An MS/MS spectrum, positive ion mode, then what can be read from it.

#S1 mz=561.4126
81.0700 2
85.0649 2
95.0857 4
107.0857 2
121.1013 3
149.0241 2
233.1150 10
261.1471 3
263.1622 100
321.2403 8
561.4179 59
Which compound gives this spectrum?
No formula scored well. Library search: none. Observed at 470 s.

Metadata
Source given for the study: Homo sapiens
Mass spectrometer: Q Exactive
Study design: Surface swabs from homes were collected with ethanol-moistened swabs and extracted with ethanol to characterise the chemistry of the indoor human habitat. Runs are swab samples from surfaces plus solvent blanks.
Setting: house
Extract: ethanol
Material: surface swab
Dataset: Homechem LCMS data
